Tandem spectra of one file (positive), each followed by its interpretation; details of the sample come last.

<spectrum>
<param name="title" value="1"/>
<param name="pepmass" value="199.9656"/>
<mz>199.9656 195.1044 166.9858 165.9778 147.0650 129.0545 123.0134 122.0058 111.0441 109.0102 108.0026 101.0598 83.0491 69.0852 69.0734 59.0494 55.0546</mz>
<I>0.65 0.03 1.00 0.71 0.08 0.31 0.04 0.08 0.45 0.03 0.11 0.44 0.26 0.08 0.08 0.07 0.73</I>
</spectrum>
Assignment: C7H6NS3+; most likely C7H5NS3 as [M+H]+. No structure assigned.

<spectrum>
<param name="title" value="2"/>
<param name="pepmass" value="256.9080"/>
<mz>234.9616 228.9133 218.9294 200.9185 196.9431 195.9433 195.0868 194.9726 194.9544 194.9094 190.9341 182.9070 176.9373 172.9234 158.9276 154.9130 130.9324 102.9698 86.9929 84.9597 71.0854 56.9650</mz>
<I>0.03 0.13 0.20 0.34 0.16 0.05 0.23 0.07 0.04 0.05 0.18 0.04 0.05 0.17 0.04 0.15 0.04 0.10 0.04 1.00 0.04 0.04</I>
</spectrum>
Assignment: Reads as inorganic or metal-containing ion. Confidence 0.65.

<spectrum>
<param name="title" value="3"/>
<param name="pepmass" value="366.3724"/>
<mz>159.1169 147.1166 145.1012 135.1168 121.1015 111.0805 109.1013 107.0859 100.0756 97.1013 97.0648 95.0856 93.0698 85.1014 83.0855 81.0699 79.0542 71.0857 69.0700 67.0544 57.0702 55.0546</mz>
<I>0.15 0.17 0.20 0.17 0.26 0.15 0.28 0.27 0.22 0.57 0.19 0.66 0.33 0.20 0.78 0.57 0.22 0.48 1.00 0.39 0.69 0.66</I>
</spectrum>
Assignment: C24H48NO+; most likely C24H47NO as [M+H]+. No structure assigned. Class: Fatty Acyls. Confidence 0.91.
Peaks:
  147.1166: C11H15+
  135.1168: C10H15+
  121.1015: C9H13+
  111.0805: C7H11O+
  109.1013: C8H13+
  107.0859: C8H11+
  100.0756: C5H10NO+
  97.1013: C7H13+
  97.0648: C6H9O+
  95.0856: C7H11+
  93.0698: C7H9+
  85.1014: C6H13+
  83.0855: C6H11+
  81.0699: C6H9+
  79.0542: C6H7+
  71.0857: C5H11+
  69.0700: C5H9+
  67.0544: C5H7+
  57.0702: C4H9+
  55.0546: C4H7+

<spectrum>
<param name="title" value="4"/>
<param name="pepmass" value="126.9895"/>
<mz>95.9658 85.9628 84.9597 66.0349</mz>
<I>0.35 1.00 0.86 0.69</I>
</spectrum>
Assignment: Reads as inorganic or metal-containing ion. Confidence 0.65.

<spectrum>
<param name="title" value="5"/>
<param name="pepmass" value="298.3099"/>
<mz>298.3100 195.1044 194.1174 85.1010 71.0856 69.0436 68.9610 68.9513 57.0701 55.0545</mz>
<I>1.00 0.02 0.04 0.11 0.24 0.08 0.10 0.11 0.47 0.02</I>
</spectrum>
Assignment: Best ion formula, uncertain: C19H40NO+. This spectrum alone may not be enough to confirm it. Confidence 0.69.
Peaks:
  298.3100: C19H40NO+ (precursor)
  85.1010: C6H13+
  71.0856: C5H11+
  57.0701: C4H9+
  55.0545: C4H7+

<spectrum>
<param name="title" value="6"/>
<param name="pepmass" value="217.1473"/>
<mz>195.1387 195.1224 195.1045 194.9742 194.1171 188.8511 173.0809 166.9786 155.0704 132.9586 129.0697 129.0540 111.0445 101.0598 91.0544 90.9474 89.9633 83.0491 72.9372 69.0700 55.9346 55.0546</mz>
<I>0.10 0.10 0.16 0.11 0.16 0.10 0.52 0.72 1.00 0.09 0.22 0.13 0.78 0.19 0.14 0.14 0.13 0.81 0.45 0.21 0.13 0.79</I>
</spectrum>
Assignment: Small ions: 69.0700 C5H9+, 55.0546 C4H7+.

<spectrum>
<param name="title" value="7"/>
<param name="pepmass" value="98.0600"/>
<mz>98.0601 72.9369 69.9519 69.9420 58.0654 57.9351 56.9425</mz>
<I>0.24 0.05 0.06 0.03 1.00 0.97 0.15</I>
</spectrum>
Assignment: Best ion formula, uncertain: C5H8NO+.

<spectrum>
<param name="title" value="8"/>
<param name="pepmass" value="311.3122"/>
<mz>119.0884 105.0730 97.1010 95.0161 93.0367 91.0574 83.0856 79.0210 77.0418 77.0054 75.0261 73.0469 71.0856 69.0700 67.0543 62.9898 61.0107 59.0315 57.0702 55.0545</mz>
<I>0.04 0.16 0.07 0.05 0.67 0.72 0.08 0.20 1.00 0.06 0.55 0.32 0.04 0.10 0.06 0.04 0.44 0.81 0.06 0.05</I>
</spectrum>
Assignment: Small ions: 97.1010 C7H13+, 83.0856 C6H11+, 69.0700 C5H9+, 67.0543 C5H7+, 57.0702 C4H9+.

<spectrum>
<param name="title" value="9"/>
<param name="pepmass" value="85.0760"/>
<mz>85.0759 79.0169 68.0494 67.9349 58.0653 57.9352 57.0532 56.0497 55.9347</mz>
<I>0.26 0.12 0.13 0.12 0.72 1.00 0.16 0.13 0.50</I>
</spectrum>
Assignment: C4H9N2+; most likely C4H8N2 as [M+H]+. No structure assigned.

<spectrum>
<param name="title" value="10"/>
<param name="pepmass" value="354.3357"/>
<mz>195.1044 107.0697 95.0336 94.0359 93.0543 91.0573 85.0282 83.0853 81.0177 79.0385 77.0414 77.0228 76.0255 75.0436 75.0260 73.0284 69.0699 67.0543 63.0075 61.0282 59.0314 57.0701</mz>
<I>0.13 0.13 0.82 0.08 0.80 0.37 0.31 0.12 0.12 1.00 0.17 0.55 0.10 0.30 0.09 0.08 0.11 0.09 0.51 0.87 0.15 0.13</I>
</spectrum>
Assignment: Small ions: 107.0697 C4H11O3+, 93.0543 C3H9O3+, 85.0282 C4H5O2+, 83.0853 C6H11+, 79.0385 C2H7O3+, 77.0228 C2H5O3+, 75.0436 C3H7O2+, 73.0284 C3H5O2+, 69.0699 C5H9+, 67.0543 C5H7+, 61.0282 C2H5O2+, 57.0701 C4H9+.

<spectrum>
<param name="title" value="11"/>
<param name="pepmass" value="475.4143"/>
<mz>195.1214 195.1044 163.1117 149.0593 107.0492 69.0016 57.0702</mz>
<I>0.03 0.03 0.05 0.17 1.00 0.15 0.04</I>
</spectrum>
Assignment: [M+H]+ of C31H54O3; a weak lead is octadecyl 3-(3-tert-butyl-4-hydroxyphenyl)propanoate, CCCCCCCCCCCCCCCCCCOC(=O)CCc1ccc(O)c(C(C)(C)C)c1 or something close to it. Class: Fatty Acyls. Confidence 0.68.
Peaks:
  163.1117: C11H15O+
  149.0593: C9H9O2+
  107.0492: C7H7O+
Possible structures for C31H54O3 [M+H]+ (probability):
  octadecyl 3-(3-tert-butyl-4-hydroxyphenyl)propanoate, CCCCCCCCCCCCCCCCCCOC(=O)CCc1ccc(O)c(C(C)(C)C)c1 (68%)
  tetradecyl 3-(3,5-ditert-butyl-4-hydroxyphenyl)propanoate, CCCCCCCCCCCCCCOC(=O)CCc1cc(C(C)(C)C)c(O)c(C(C)(C)C)c1 (4%)
  something else (28%)

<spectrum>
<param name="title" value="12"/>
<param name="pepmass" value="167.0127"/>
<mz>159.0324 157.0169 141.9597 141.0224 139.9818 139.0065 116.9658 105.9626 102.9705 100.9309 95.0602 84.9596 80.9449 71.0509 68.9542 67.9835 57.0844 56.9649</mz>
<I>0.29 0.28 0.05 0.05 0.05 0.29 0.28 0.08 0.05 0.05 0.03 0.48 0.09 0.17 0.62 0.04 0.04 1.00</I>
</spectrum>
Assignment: Reads as inorganic or metal-containing ion. Confidence 0.65.

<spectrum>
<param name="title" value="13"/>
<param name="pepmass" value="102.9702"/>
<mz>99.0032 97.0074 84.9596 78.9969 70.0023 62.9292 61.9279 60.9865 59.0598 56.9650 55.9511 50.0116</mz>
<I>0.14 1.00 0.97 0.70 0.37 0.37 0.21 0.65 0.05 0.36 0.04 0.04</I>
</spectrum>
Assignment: Precursor loses H2O to 84.9596, CH2O2 to 56.9650.

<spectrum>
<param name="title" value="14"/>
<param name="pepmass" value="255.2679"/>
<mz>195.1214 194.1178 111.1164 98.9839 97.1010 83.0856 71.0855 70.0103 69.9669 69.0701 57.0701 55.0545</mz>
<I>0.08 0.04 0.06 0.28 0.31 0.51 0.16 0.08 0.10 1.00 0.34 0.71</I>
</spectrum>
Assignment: Candidate ion formulas, none certain: C17H35O+ (score 0.86, explains 66%). If right, neutral C17H34O, [M+H]+. Assuming C17H35O+: fragments: 111.1164 C8H15+, 97.1010 C7H13+, 83.0856 C6H11+, 71.0855 C5H11+, 69.0701 C5H9+, 57.0701 C4H9+, 55.0545 C4H7+.

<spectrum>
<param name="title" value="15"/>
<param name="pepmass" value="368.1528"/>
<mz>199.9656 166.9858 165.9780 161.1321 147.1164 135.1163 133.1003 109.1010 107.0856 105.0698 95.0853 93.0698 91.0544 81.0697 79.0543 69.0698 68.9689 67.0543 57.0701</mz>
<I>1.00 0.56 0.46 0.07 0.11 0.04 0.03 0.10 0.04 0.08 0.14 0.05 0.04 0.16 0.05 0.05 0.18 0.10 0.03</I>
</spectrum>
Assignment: Small ions: 161.1321 C12H17+, 147.1164 C11H15+, 109.1010 C8H13+, 105.0698 C8H9+, 95.0853 C7H11+, 81.0697 C6H9+, 79.0543 C6H7+, 69.0698 C5H9+, 67.0543 C5H7+.
